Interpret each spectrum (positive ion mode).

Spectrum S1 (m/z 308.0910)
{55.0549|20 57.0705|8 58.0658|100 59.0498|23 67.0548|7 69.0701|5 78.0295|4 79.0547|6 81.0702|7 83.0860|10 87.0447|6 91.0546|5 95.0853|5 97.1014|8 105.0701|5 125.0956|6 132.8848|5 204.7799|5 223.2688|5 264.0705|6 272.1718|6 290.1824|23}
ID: Low-mass fragments fit 97.1014 C7H13+, 87.0447 C4H7O2+, 83.0860 C6H11+, 81.0702 C6H9+, 79.0547 C6H7+, 69.0701 C5H9+, 67.0548 C5H7+, 59.0498 C3H7O+, 58.0658 C3H8N+, 57.0705 C4H9+, 55.0549 C4H7+. Tentative formulas, best first: C18H14NO4+ (score 0.27, explains 74%). Retention time: 5.5 min.

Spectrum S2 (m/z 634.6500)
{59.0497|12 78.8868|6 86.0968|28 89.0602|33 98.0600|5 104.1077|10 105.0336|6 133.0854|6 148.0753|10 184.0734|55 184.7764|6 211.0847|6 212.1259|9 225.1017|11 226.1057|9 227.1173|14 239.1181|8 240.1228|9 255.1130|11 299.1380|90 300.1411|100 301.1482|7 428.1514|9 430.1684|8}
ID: Low-mass fragments fit 104.1077 C5H14NO+, 89.0602 C4H9O2+, 86.0968 C5H12N+, 59.0497 C3H7O+. Often a marker: 89.0602 (polyethylene glycol unit); isomers are possible. Retention time: 5.5 min.

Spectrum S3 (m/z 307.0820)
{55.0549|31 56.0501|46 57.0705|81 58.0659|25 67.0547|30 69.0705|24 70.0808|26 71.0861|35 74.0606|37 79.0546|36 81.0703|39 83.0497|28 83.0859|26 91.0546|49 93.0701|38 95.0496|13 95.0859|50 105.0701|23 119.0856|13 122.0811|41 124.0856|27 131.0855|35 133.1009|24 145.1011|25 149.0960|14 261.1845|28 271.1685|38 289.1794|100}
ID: Tentative composition C15H15O7+. The call may need more than this one scan. Retention time: 5.5 min.
Assigned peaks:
- 55.0549 C4H7+
- 57.0705 C4H9+
- 67.0547 C5H7+
- 69.0705 C5H9+
- 79.0546 C6H7+
- 81.0703 C6H9+
- 83.0497 C5H7O+
- 91.0546 C7H7+
- 93.0701 C7H9+
- 95.0496 C6H7O+
- 95.0859 C7H11+
- 105.0701 C8H9+
- 119.0856 C9H11+
- 131.0855 C10H11+
- 145.1011 C11H13+

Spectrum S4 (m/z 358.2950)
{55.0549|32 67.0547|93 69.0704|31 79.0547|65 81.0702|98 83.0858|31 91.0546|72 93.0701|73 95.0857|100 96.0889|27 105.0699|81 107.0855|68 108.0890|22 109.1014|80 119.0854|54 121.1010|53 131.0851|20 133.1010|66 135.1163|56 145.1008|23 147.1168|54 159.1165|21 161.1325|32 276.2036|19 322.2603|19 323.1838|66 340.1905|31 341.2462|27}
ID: Tentative composition C20H40NO4+. This scan alone may not settle the call. Retention time: 5.6 min.
Assigned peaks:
- 55.0549 C4H7+
- 67.0547 C5H7+
- 69.0704 C5H9+
- 79.0547 C6H7+
- 81.0702 C6H9+
- 83.0858 C6H11+
- 91.0546 C7H7+
- 93.0701 C7H9+
- 95.0857 C7H11+
- 105.0699 C8H9+
- 107.0855 C8H11+
- 109.1014 C8H13+
- 119.0854 C9H11+
- 121.1010 C9H13+
- 131.0851 C10H11+
- 133.1010 C10H13+
- 135.1163 C10H15+
- 145.1008 C11H13+
- 147.1168 C11H15+
- 159.1165 C12H15+
- 161.1325 C12H17+

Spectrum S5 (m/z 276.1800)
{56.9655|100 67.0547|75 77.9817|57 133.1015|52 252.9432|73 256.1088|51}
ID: Tentative composition C13H26NO5+. This scan alone may not settle the call. Retention time: 5.5 min.

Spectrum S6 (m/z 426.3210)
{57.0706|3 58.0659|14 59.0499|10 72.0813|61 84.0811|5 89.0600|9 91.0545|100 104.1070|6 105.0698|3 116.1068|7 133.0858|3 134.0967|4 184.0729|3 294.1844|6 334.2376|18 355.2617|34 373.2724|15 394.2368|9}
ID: Composition C24H44NO5+; not identified further. This scan alone may not settle the call. Retention time: 5.5 min.
Assigned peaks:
- 59.0499 C3H7O+
- 91.0545 C7H7+
- 355.2617 C24H35O2+ (H9NO3 lost)
- 373.2724 C24H37O3+ (2 H2O + NH3 lost)

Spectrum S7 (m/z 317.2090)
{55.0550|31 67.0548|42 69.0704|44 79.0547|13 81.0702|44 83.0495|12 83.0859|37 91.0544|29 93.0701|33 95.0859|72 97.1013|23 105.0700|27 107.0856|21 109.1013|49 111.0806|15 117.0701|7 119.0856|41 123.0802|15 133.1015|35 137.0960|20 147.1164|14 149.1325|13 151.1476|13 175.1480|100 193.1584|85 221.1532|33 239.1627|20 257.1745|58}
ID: C20H29O3+; most likely C20H28O3 as [M+H]+. No structure assigned. This scan alone may not settle the call. Retention time: 5.5 min.
Assigned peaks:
- 55.0550 C4H7+
- 67.0548 C5H7+
- 69.0704 C5H9+
- 79.0547 C6H7+
- 81.0702 C6H9+
- 83.0495 C5H7O+
- 83.0859 C6H11+
- 91.0544 C7H7+
- 93.0701 C7H9+
- 95.0859 C7H11+
- 97.1013 C7H13+
- 105.0700 C8H9+
- 107.0856 C8H11+
- 109.1013 C8H13+
- 111.0806 C7H11O+
- 117.0701 C9H9+
- 119.0856 C9H11+
- 123.0802 C8H11O+
- 133.1015 C10H13+
- 137.0960 C9H13O+
- 147.1164 C11H15+
- 149.1325 C11H17+
- 151.1476 C11H19+
- 175.1480 C13H19+
- 193.1584 C13H21O+
- 221.1532 C14H21O2+ (C6H8O lost)
- 239.1627 C14H23O3+ (C6H6 lost)

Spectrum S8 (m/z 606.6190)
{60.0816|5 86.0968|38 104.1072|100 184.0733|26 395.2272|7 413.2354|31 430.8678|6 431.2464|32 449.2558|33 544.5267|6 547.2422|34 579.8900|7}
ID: Low-mass fragments fit 104.1072 C5H14NO+, 86.0968 C5H12N+, 60.0816 C3H10N+. Often a marker: 104.1072 (choline); isomers are possible. Retention time: 5.5 min.

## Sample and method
Source: Papio
Mass spectrometer: Q Exactive
Preparation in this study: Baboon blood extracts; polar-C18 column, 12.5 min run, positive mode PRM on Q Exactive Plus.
Material: blood
Method: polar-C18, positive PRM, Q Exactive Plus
Study: Massive UTEP BB Pos PRM 04192019
Accession: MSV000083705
